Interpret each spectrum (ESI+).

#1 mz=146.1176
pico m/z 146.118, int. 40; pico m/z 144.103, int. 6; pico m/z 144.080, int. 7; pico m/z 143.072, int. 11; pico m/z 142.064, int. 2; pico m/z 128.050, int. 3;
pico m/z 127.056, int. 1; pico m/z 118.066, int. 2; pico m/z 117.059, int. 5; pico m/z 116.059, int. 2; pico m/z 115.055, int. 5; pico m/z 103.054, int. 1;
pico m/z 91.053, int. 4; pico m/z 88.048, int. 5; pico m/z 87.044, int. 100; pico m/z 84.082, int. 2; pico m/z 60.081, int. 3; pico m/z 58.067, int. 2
The ion is C7H16NO2+. This scan alone may not settle the call. RT 0.2 min.
Peak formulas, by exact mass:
- 87.044: C4H7O2+ loss of C3H9N
- 146.118: C7H16NO2+ precursor

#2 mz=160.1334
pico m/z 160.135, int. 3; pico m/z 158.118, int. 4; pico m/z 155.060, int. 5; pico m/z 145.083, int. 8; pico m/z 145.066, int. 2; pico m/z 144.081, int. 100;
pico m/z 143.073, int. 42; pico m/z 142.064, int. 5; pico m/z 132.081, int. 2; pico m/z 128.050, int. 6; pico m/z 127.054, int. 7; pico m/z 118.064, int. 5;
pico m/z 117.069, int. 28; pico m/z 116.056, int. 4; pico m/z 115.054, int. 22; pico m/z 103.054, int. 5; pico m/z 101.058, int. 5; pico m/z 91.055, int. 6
The ion is C8H18NO2+. This scan alone may not settle the call. Much of the strong signal is not assigned to this ion. RT 0.4 min.

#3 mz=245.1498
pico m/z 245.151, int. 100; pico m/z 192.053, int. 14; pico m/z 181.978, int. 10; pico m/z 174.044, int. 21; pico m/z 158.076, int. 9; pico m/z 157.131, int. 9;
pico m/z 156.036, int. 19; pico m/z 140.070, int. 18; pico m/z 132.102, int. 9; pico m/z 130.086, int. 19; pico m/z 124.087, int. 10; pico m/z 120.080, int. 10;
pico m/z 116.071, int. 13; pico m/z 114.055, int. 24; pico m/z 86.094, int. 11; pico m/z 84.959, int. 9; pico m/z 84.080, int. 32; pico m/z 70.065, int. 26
Best ion formula, uncertain: C11H21N2O4+. RT 0.5 min.

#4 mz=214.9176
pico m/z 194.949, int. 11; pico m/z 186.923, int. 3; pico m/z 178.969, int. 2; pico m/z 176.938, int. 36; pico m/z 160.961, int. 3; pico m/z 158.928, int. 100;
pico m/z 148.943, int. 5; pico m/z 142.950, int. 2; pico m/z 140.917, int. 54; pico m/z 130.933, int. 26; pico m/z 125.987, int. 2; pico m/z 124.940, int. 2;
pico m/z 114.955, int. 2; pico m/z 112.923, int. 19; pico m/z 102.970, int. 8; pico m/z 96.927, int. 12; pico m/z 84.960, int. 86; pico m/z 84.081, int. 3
Reads as inorganic or metal-containing ion. RT 0.5 min.

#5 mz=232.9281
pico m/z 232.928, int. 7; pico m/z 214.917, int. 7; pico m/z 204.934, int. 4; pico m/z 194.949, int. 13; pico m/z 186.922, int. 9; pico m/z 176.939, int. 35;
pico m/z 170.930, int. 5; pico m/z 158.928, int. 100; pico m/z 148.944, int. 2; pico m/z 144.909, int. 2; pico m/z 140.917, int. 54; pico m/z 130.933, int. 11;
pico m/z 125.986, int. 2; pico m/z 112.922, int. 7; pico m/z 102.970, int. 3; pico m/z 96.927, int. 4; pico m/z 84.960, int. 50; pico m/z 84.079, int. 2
Reads as inorganic or metal-containing ion. RT 0.5 min.

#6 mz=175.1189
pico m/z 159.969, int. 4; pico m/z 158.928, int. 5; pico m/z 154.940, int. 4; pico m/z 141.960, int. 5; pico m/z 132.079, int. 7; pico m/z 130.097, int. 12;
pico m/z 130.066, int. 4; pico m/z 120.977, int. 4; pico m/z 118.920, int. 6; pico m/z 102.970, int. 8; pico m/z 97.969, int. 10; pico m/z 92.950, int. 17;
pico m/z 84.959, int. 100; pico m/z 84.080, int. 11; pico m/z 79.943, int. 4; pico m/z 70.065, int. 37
Best ion formula, uncertain: C6H15N4O2+. Much of the strong signal is not assigned to this ion. RT 0.5 min.

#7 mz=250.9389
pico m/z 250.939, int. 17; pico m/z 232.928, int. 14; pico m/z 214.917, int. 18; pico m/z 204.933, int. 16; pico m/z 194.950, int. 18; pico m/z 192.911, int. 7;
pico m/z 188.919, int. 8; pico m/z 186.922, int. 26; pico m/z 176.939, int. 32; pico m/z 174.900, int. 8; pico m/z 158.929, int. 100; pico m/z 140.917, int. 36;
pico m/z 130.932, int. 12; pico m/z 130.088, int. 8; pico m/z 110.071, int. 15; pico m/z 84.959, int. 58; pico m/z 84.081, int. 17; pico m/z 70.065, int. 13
Reads as inorganic or metal-containing ion. RT 0.5 min.

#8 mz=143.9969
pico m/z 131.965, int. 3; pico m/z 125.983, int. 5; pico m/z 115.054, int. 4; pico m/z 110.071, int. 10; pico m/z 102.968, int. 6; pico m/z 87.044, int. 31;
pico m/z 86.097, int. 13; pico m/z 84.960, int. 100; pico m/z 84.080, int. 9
No confident formula. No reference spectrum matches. RT 0.5 min.

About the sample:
Species: Acinonyx jubatus
Mass spectrometer: maXis
Project: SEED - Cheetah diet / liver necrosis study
